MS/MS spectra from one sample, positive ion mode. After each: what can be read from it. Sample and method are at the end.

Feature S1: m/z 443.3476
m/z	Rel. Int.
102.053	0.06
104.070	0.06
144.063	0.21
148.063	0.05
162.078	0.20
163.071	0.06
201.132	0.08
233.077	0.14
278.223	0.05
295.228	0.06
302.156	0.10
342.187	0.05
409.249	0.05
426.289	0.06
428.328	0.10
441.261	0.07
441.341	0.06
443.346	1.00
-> Low-mass fragments fit 104.070 C4H10NO2+, 102.053 C4H8NO2+. No formula scored well. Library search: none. Retention 4.6 min.

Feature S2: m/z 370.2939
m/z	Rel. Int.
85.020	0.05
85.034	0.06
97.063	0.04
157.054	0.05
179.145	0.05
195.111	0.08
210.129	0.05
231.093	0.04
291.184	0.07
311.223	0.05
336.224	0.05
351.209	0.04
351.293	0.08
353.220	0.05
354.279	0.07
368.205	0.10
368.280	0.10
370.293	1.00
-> Tentative composition C21H40NO4+. A better scan would help confirm this. Retention 5.3 min.

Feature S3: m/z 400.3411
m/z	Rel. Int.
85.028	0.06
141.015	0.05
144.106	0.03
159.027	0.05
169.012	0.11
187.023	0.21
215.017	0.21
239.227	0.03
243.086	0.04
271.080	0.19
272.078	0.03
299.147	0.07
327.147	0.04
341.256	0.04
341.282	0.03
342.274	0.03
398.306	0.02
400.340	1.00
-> Tentative composition C23H46NO4+. Retention 6.2 min.

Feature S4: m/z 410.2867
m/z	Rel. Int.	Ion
84.045	0.08	C4H6NO+
102.055	0.27	C4H8NO2+
130.051	0.68	C5H8NO3+
148.061	1.00	C5H10NO4+
151.148	0.06	C11H19+
171.070	0.05
263.195	0.05
263.236	0.18	C18H31O+
264.238	0.06
279.241	0.06
293.215	0.08
390.304	0.08
391.284	0.08
392.282	0.17	C23H38NO4+
393.292	0.07
394.313	0.05
408.359	0.08
410.290	0.76	C23H40NO5+ precursor
-> Likely formula C23H39NO5 ([M+H]+, ion C23H40NO5+). Estimated probability 0.81. Retention 6.2 min.

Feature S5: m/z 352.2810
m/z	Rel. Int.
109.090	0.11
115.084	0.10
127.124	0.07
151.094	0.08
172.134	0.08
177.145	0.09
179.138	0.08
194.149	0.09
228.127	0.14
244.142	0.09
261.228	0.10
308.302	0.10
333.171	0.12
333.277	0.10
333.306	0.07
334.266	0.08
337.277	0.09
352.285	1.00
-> Low-mass fragments fit 127.124 C7H15N2+. No formula scored well. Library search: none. Retention 6.4 min.

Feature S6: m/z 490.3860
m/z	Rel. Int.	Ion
165.131	0.06
184.066	0.11
190.123	0.45	C12H16NO+
191.119	0.06
208.074	0.05
208.133	0.64	C12H18NO2+
209.117	0.05	C12H17O3+
209.139	0.09
235.197	0.06
259.161	0.07
271.110	0.06
332.194	0.06
335.194	0.05
471.355	0.06
487.263	0.06
487.320	0.06
488.316	0.07
490.393	1.00	C30H52NO4+ precursor
-> Tentative composition C30H52NO4+. Estimated probability 0.57. Retention 5.4 min.

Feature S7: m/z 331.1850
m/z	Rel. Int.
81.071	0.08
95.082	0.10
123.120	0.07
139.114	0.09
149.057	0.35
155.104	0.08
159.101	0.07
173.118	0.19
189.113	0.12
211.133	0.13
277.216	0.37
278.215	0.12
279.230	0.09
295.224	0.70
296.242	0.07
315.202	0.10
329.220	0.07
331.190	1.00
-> Tentative composition C18H28NaO4+. This ion alone may not settle the call. Retention 5.2 min.

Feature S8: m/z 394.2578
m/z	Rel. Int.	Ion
97.103	0.08
125.092	0.07
159.119	0.07
206.153	0.09	C13H20NO+
225.156	0.06
260.159	0.35
261.159	0.06
278.174	0.34	C16H24NO3+
296.188	0.06	C16H26NO4+
297.182	0.06	C20H25O2+
303.228	0.14	C20H31O2+
305.295	0.08
359.254	0.06
376.243	0.12
377.322	0.10
378.308	0.06
392.236	0.08
394.260	1.00	C22H36NO5+ precursor
-> Tentative composition C22H36NO5+. Estimated probability 0.57. Retention 5.6 min.

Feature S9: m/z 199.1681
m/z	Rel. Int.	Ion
95.086	0.12	C7H11+
97.089	0.09
97.105	0.13
99.083	0.12
101.051	0.07
109.102	0.12	C8H13+
111.075	0.08
115.068	0.07
116.081	0.09
121.104	0.07
125.018	0.08
141.129	0.09
157.105	0.09
163.143	0.55
181.081	0.08
181.157	1.00	C12H21O+
182.157	0.21
199.169	0.51	C12H23O2+ precursor
-> Likely formula C12H22O2 ([M+H]+, ion C12H23O2+). Class: Lactones. Estimated probability 0.89. Retention 4.9 min.
Ranked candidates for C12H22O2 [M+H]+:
- 13% 8-pentyloxocan-2-one, CCCCCC1CCCCCC(=O)O1
- 11% 7-Hexyloxepan-2-one, CCCCCCC1CCCCC(=O)O1
- 8% 5-Dodecanolide, CCCCCCCC1CCCC(=O)O1
- 4% 9-butyloxonan-2-one, CCCCC1CCCCCCC(=O)O1
- 3% 10-Methylundecan-5-olide, CC(C)CCCCC1CCCC(=O)O1
- 61% something else

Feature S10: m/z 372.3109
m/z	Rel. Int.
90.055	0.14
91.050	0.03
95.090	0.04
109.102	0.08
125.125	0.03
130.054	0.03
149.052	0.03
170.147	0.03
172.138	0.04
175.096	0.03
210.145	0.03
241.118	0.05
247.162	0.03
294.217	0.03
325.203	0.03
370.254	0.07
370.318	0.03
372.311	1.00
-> Low-mass fragments fit 109.102 C8H13+, 90.055 C3H8NO2+. No formula scored well. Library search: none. Retention 5.0 min.

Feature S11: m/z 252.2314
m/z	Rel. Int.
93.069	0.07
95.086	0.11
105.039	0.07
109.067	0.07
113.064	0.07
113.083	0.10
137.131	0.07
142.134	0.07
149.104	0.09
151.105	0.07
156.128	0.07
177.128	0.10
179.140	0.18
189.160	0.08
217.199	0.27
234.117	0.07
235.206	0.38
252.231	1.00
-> Tentative composition C16H30NO+. Retention 5.0 min.

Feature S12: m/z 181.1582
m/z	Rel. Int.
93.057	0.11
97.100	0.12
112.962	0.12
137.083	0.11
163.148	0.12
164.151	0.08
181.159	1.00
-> Tentative composition C12H21O+. Retention 4.9 min.

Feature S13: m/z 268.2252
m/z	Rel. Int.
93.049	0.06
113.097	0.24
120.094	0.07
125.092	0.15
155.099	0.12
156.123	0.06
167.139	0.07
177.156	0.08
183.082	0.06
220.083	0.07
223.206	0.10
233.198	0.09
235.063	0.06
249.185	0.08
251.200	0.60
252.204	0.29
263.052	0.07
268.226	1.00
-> Tentative composition C16H30NO2+. Retention 5.2 min.

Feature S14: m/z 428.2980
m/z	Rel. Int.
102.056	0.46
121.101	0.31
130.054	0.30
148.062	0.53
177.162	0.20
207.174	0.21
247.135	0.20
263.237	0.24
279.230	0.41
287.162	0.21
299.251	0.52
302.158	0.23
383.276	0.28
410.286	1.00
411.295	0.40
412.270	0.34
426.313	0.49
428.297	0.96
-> Mass differences fit H2O to 410.286, CH3NO to 383.276. Low-mass fragments fit 102.056 C4H8NO2+. No formula scored well. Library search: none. Retention 5.8 min.

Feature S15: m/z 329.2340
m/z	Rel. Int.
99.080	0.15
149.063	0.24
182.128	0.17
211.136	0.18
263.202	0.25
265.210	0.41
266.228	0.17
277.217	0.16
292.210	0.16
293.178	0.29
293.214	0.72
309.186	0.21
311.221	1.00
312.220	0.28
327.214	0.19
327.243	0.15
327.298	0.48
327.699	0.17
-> Mass differences fit 2 H2O to 293.214. No formula scored well. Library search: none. Retention 4.9 min.

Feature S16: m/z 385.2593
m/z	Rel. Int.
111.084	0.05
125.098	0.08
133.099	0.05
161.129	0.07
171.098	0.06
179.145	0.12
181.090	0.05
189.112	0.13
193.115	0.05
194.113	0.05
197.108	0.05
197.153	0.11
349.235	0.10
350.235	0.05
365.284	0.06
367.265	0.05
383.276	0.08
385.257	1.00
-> Low-mass fragments fit 125.098 C8H13O+. No formula scored well. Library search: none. Retention 5.6 min.

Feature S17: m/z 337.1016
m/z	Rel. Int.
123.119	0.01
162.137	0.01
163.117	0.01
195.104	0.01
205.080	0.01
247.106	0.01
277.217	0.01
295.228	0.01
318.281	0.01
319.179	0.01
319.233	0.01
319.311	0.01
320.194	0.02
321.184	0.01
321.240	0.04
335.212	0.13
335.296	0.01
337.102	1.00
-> Composition C18H18NaO5+; not identified further. This ion alone may not settle the call. Retention 6.0 min.

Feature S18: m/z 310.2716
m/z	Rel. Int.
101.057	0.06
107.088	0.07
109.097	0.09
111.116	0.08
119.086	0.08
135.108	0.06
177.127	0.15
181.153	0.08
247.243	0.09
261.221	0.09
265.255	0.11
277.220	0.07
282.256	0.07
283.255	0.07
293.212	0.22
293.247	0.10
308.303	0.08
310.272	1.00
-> Mass differences fit NH3 to 293.247. Low-mass fragments fit 111.116 C8H15+. No formula scored well. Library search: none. Retention 6.1 min.

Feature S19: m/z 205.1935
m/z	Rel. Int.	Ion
95.975	0.12
109.093	0.05
121.102	0.22	C9H13+
123.111	0.03
135.119	0.08	C10H15+
178.123	0.08
205.194	1.00	C15H25+ precursor
-> Tentative composition C15H25+. Estimated probability 0.52. Retention 5.9 min.

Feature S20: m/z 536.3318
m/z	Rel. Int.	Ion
104.106	0.08	C5H14NO+
126.101	0.02
184.074	0.50
185.078	0.04
247.222	0.04
258.104	0.02
300.287	1.00	C18H38NO2+
301.291	0.11
319.114	0.03
404.141	0.02
518.320	0.36	C26H49NO7P+
519.318	0.16
520.326	0.03
521.299	0.04
533.269	0.04
533.320	0.03
534.258	0.06
534.311	0.11
-> Tentative composition C26H51NO8P+. Estimated probability 0.59. Retention 4.7 min.

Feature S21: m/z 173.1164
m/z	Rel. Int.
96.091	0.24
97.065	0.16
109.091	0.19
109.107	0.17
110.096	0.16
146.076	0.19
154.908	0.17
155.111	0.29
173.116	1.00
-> Composition C9H17O3+; not identified further. A better scan would help confirm this. Retention 5.3 min.

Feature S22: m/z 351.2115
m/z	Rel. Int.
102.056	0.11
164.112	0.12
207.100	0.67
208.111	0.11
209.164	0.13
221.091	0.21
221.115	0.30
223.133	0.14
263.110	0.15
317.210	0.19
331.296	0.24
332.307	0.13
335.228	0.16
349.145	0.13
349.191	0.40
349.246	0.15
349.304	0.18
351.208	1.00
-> Low-mass fragments fit 102.056 C4H8NO2+. No formula scored well. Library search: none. Retention 5.3 min.

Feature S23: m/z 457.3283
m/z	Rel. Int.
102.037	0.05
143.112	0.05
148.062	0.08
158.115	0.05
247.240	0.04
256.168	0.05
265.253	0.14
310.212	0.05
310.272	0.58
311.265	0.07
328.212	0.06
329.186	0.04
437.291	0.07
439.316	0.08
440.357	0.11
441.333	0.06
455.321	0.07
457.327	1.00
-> Mass differences fit H2O to 439.316. No formula scored well. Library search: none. Retention 5.3 min.

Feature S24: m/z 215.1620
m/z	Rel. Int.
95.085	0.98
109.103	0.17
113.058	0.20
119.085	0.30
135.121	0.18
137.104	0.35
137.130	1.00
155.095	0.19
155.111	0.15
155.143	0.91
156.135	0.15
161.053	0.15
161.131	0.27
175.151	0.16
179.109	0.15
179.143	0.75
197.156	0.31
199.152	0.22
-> Likely formula C12H22O3 ([M+H]+, ion C12H23O3+). Retention 5.0 min.

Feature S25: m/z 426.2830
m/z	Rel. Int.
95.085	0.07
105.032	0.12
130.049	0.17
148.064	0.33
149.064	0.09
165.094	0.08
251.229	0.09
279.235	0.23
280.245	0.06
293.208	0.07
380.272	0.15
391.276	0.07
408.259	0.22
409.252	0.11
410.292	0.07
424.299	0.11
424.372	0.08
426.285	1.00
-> Tentative composition C23H40NO6+. A better scan would help confirm this. Retention 5.6 min.

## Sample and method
Source given for the study: environmental samples
Instrument: maXis
Study design: Soil swabs were collected near human cadavers placed outdoors at three facilities across four seasons to follow metabolite changes during decomposition. Blank swabs and solvent blanks were included.
Setting: temperate forest facility
Treatment: cadaver decomposition
Method: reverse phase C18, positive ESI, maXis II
Material: soil swab near human cadaver
Dataset: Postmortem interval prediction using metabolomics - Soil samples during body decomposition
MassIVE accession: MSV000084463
